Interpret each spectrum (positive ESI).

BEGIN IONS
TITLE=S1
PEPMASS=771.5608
125.0009 2
184.0740 100 C5H15NO4P+
185.0771 2
342.3081 2
627.5324 2
628.5366 7
629.5381 7
630.5413 34
753.6222 4
769.1581 3
END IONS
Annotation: Best ion formula, uncertain: C42H80N2O8P+. Confidence 0.79. It comes off at 7.1 min.

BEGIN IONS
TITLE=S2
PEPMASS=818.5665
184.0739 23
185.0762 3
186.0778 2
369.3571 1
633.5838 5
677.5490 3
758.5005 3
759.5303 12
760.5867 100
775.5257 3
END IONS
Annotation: Best ion formula, uncertain: C45H82NNaO8P+. Another ion of the same compound would help confirm this. It comes off at 7.4 min.

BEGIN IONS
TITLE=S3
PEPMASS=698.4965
119.0859 23 C9H11+
413.3249 3
547.3993 5 C33H55O6+
561.3780 2
663.4628 1
681.4703 100 C42H65O7+ (loss of NH3)
698.4974 36 C42H68NO7+ (precursor)
END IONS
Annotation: Best ion formula, uncertain: C42H68NO7+. Confidence 0.58. It comes off at 6.2 min.
Structure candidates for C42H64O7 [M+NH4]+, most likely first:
- 14% CCCCCCCCCCCCCCCCCC(=O)OCC(O)C1OC(c2ccc(C)c(C)c2)OC2COC(c3ccc(C)c(C)c3)OC21
- 86% none of these

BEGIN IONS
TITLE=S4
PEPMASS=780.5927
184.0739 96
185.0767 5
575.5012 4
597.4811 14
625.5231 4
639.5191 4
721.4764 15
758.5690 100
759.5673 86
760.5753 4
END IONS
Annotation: Best ion formula, uncertain: C42H84N3NaO6P+. Another ion of the same compound would help confirm this. It comes off at 6.5 min.

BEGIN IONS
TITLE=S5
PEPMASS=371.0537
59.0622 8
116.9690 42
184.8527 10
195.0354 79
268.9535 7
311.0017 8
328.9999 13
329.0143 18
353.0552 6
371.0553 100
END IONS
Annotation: Likely metal adduct ion. Confidence 0.78. It comes off at 7.6 min.

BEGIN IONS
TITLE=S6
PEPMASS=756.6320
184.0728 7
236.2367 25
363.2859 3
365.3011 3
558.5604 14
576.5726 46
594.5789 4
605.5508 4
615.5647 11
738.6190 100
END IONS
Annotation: The ion is C44H86NO8+. It comes off at 7.5 min.

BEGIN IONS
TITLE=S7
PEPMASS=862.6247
264.2685 28 C18H34N+
282.2792 3
490.4961 3
502.4963 14 C34H64NO+
520.5075 93 C34H66NO2+
538.5156 17
682.5574 5
802.5412 3
844.6113 100 C46H86NO12+ (loss of H2O)
862.6209 79 C46H88NO13+ (precursor)
END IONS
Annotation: Tentatively the lipid Hex2Cer 34:1;O2 (C46H87NO13, [M+H]+). Confidence 0.67. It comes off at 6.0 min.

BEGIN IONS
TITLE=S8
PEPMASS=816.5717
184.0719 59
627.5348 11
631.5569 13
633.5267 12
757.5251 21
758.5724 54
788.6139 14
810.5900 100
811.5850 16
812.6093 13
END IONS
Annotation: Best ion formula, uncertain: C44H83NO10P+. It comes off at 6.9 min.

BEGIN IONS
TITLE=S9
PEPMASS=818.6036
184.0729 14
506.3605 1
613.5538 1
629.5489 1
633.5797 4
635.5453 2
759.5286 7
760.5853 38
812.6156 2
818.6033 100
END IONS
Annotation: Best ion formula, uncertain: C48H85NO7P+. This scan alone may not settle the call. It comes off at 7.1 min.

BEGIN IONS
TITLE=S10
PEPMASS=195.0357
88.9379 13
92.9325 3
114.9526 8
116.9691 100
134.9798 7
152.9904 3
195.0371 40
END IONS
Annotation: Likely inorganic or metal-containing ion. Confidence 0.80. It comes off at 7.1 min.

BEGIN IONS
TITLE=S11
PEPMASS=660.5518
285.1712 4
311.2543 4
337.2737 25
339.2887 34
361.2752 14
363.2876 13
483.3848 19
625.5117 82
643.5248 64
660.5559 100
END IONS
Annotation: The ion is C41H74NO5+. It comes off at 7.6 min.

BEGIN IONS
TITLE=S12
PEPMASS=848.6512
184.0740 16 C5H15NO4P+
789.6168 3 C48H86O6P+ (loss of C2H5NO)
790.6209 15 C48H87O6P+•
848.6497 100 C50H91NO7P+ (precursor)
END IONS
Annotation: Probably PC O-42:6, C50H90NO7P, as [M+H]+. Another ion of the same compound would help confirm this. Confidence 0.76. It comes off at 7.5 min.

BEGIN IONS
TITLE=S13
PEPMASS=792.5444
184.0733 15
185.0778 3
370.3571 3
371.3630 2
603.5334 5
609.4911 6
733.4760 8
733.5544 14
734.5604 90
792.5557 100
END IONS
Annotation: Best ion formula, uncertain: C43H80NNaO8P+. It comes off at 6.2 min.

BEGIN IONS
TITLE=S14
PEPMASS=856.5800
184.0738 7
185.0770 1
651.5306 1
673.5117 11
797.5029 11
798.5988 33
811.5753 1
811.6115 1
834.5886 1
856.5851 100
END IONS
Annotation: The ion is C48H84NNaO8P+. It comes off at 6.9 min.

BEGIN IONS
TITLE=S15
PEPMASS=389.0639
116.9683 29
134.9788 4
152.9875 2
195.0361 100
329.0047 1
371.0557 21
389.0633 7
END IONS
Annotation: The ion at 195.0361 would be the monomer if this is a proton-bound dimer. Neutral losses: H2O to 371.0557. It comes off at 7.6 min.

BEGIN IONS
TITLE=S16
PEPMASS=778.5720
184.0739 2 C5H15NO4P+
307.3008 2 C21H39O+
361.2748 10 C23H37O3+
387.2908 41 C25H39O3+
392.2938 17
418.3093 7
510.2977 3 C27H45NO6P+
637.5557 18
760.5635 2 C45H79NO6P+ (loss of H2O)
778.5761 100 C45H81NO7P+ (precursor)
END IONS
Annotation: Tentatively the lipid PE O-40:6 (C45H80NO7P, [M+H]+). Confidence 0.55. It comes off at 7.4 min.

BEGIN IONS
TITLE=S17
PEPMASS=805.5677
184.0731 8 C5H15NO4P+
185.0783 2
502.3305 12 C26H49NO6P+
506.3606 9 C26H53NO6P+
603.5315 4
663.4366 4 C33H64N2O9P+
765.4750 3
786.5977 5
787.5921 1
805.5735 100 C42H82N2O10P+ (precursor)
END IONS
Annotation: Best ion formula, uncertain: C42H82N2O10P+. Another ion of the same compound would help confirm this. Confidence 0.74. It comes off at 7.0 min.

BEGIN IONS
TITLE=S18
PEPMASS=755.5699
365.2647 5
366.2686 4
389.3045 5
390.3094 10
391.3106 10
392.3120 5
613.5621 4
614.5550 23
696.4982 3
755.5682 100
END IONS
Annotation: Neutral losses: C3H9N to 696.4982, C2H8NO4P to 614.5550. It comes off at 7.2 min.

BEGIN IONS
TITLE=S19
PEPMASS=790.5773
184.0729 68 C5H15NO4P+
313.2698 3
478.3235 8
479.3316 4 C28H48O4P+
480.3311 4
502.3386 3
605.5376 3
649.5182 34
732.5671 3
782.5663 100
END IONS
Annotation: Best ion formula, uncertain: C46H81NO7P+. Confidence 0.80. It comes off at 6.3 min.

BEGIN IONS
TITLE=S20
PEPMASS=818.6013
184.0736 27 C5H15NO4P+
677.5520 1
760.5821 76 C46H81O6P+•
815.9773 1
818.6027 100 C48H85NO7P+ (precursor)
END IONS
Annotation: Tentatively the lipid PC O-40:7 (C48H84NO7P, [M+H]+). Confidence 0.70. It comes off at 6.7 min.

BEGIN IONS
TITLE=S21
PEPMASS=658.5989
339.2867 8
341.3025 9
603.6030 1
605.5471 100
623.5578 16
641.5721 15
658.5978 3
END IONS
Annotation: Best ion formula, uncertain: C39H80NO6+. Another ion of the same compound would help confirm this. It comes off at 7.0 min.

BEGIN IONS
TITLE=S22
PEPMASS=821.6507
184.0734 100 C5H15NO4P+
185.0759 15
638.5198 4
762.5056 4
762.5853 11 C45H81NO6P+ (loss of C3H9N)
763.5893 60 C45H82NO6P+•
786.5982 3
808.5898 4
818.9897 5
END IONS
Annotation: Probably SM 43:5;O2, C48H89N2O6P, as [M+H]+. Confidence 0.74. It comes off at 6.8 min.

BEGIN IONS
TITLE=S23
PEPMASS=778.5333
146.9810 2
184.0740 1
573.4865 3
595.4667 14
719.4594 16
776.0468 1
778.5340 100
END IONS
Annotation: Best ion formula, uncertain: C42H78NNaO8P+. Likely class: Glycerophospholipids. Confidence 0.51. It comes off at 5.8 min.

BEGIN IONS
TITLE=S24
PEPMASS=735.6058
86.0984 2
125.0008 5 C2H6O4P+
184.0741 100 C5H15NO4P+
185.0768 36
479.3286 1
496.3385 1
497.3465 2
552.5046 1
733.2122 8
END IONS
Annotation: Tentatively the lipid SM 35:0;O3 (C40H83N2O7P, [M+H]+). Confidence 0.60. It comes off at 6.6 min.

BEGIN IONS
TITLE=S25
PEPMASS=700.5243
263.2377 1
266.2838 3
279.2673 4 C19H35O+
337.2740 89 C21H37O3+
364.2607 41 C18H39NO4P+
438.2990 2
460.2818 7 C23H43NO6P+
559.5067 26 C37H67O3+
682.5152 3
700.5251 100 C39H75NO7P+ (precursor)
END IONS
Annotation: Tentatively the lipid PE O-34:3 (C39H74NO7P, [M+H]+). Confidence 0.58. It comes off at 6.8 min.

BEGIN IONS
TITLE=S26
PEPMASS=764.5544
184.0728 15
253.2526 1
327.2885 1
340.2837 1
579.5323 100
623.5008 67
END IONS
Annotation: Best ion formula, uncertain: C44H79NO7P+. This scan alone may not settle the call. It comes off at 6.3 min.

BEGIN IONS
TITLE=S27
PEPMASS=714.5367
280.2994 2
293.2885 2
325.2679 2
337.2739 45 C21H37O3+
378.2768 20 C19H41NO4P+
441.3223 2
460.2851 3 C23H43NO6P+
551.5060 2 C35H67O4+
573.5224 14 C38H69O3+
714.5408 100 C40H77NO7P+ (precursor)
END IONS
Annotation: Best ion formula, uncertain: C40H77NO7P+. It comes off at 7.0 min.

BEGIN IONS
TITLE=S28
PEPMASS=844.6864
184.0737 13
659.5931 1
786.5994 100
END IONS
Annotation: Best ion formula, uncertain: C47H95N3O7P+. Another ion of the same compound would help confirm this. Some main peaks are unassigned, so the spectrum may be mixed. It comes off at 7.1 min.

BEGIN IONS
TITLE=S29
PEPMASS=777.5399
184.0744 6 C5H15NO4P+
478.3291 11 C24H49NO6P+
502.3260 14
575.5132 3
637.4200 1 C31H62N2O9P+
649.4195 4 C32H62N2O9P+
737.4294 1
737.4611 1
758.5611 3
777.5426 100
END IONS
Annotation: Best ion formula, uncertain: C40H78N2O10P+. This scan alone may not settle the call. Confidence 0.61. It comes off at 6.4 min.

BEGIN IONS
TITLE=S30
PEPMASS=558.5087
211.2041 1
257.2092 3
285.2426 13 C17H33O3+
313.2743 14 C19H37O3+
341.3045 3
369.3492 1
521.8007 1
523.4701 100 C33H63O4+ (loss of H2O + NH3)
541.4724 1
558.5144 6 C33H68NO5+ (precursor)
END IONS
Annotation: Best ion formula, uncertain: C33H68NO5+. It comes off at 7.5 min.

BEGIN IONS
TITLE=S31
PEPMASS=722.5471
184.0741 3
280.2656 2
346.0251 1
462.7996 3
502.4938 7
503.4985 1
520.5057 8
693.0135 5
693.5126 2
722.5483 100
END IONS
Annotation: Best ion formula, uncertain: C40H78NNaO6P+. Another ion of the same compound would help confirm this. It comes off at 5.9 min.

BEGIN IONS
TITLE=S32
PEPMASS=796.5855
184.0737 100 C5H15NO4P+
612.5616 5
613.5676 35 C38H78O3P+
655.5620 75
736.5607 8
737.5607 71
794.0640 5
END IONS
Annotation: Best ion formula, uncertain: C45H83NO8P+. Likely class: Glycerophospholipids. Confidence 0.87. It comes off at 7.5 min.

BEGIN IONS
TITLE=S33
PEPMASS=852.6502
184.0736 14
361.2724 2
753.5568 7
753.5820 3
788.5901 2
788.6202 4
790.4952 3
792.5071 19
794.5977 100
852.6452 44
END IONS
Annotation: Best ion formula, uncertain: C49H91NO8P+. This scan alone may not settle the call. Some main peaks are unassigned, so the spectrum may be mixed. It comes off at 7.3 min.

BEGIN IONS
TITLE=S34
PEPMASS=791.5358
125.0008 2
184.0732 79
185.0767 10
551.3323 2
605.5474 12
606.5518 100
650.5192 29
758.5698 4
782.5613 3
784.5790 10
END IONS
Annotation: Best ion formula, uncertain: C45H77NO8P+. The selected precursor is its M+1 isotope peak. Confidence 0.59. It comes off at 6.5 min.

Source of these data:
Organism: Homo sapiens
Sample metadata: clinical group: bipolar disorder (type I); material: fasted plasma; method: positive mode QTOF
Study: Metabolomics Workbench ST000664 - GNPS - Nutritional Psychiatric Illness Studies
